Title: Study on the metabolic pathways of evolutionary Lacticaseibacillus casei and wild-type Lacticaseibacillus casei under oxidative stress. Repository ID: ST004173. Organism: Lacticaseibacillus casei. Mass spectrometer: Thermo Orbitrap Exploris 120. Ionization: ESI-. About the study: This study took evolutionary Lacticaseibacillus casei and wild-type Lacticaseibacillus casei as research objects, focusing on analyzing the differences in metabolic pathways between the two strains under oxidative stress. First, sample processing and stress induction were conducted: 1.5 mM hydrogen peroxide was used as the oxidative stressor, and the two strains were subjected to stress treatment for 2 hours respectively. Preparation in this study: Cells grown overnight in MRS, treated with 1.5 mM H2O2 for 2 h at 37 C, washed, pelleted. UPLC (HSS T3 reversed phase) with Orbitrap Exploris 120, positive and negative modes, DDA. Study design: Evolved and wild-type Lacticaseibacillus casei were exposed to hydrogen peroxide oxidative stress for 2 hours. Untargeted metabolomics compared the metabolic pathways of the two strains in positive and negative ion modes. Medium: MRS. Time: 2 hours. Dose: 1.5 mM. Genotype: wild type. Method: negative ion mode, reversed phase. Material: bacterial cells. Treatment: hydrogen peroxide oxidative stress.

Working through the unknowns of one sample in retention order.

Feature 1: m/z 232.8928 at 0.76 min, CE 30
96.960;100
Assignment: Likely salt cluster ion: H3O8SPK-. This scan alone may not settle the call. The spectrum may be mixed.

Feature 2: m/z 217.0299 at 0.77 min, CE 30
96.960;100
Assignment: Reads as inorganic or metal-containing ion. This scan alone may not settle the call. The spectrum may be mixed.

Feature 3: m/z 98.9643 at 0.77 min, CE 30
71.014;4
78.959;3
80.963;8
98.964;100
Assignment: Reads as inorganic or metal-containing ion. The spectrum may be mixed.

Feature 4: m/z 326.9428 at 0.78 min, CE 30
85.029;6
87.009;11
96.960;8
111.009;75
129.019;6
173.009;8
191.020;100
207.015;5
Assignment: Fragments with one fitting formula: 111.009 C5H3O3-, 87.009 C3H3O3-, 85.029 C4H5O2-. No formula scored well. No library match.

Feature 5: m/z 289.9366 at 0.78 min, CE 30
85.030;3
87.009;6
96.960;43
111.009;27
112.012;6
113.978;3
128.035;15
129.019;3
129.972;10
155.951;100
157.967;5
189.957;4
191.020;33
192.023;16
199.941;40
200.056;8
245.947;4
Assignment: Fragments with one fitting formula: 87.009 C3H3O3-. No formula scored well. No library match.

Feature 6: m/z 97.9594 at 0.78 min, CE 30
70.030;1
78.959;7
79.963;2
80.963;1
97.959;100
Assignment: Reads as inorganic or metal-containing ion.

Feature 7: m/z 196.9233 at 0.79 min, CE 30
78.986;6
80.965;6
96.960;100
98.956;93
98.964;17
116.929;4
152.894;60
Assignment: Reads as inorganic or metal-containing ion.

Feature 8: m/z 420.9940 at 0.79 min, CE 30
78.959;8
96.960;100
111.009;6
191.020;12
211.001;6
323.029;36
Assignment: Fragments with one fitting formula: 111.009 C5H3O3-. Tentative formulas, best first: C14H14ClN2O7S2- (100% of fragment height). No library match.

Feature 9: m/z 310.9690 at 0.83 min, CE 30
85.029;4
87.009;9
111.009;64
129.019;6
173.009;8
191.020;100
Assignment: Ion formula C6H8NaO11S-; adduct and structure open. This ion alone may not settle the call. Much of the strong signal is not assigned to this ion.

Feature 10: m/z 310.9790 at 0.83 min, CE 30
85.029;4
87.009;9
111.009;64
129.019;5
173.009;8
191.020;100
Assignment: Fragments with one fitting formula: 129.019 C5H5O4-, 111.009 C5H3O3-, 87.009 C3H3O3-. No formula scored well. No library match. The spectrum may be mixed.

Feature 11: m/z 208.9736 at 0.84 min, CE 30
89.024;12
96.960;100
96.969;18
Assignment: Reads as inorganic or metal-containing ion.

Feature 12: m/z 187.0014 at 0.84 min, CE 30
44.998;6 [CHO2-]
75.009;4
78.959;15 [O3P-]
96.970;100 [H2O4P- (loss of C3H6O3)]
115.021;21
125.097;17
142.943;8
142.964;5
Assignment: Likely formula C3H9O7P ([M-H]-, ion C3H8O7P-).
Candidates for C3H9O7P [M-H]-, with the chance of each: 1,2,3-trihydroxypropyl dihydrogen phosphate, O=P(O)(O)OC(O)C(O)CO, p=24% | [(2R)-2,3,3-trihydroxypropyl] dihydrogen phosphate, O=P(O)(O)OCC(O)C(O)O, p=21% | [(2R)-2-hydroperoxy-3-hydroxypropyl] dihydrogen phosphate, O=P(O)(O)OCC(CO)OO, p=4% | 3,3,3-trihydroxypropyl dihydrogen phosphate, O=P(O)(O)OCCC(O)(O)O, p=4% | other, p=47%

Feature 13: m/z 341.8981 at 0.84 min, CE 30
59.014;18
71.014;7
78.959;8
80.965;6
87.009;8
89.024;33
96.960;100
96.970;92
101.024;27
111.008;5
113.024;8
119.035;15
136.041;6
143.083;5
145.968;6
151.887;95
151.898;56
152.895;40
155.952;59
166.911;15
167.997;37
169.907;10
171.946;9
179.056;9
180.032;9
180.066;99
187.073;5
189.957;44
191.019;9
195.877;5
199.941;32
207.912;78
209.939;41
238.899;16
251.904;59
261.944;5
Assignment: Reads as inorganic or metal-containing ion.

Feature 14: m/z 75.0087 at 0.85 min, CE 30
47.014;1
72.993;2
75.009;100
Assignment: Ion formula C2H3O3-; adduct and structure open. May be an in-source fragment.

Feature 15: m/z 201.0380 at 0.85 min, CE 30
89.024;100 [C3H5O3-]
Assignment: Likely formula C6H12O6 ([M+Na-2H]-, ion C6H10NaO6-). This ion alone may not settle the call.

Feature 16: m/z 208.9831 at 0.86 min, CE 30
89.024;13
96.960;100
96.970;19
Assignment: Ion formula C3H7NaO7P-; adduct and structure open. This ion alone may not settle the call. Much of the strong signal is not assigned to this ion. The spectrum may be mixed.
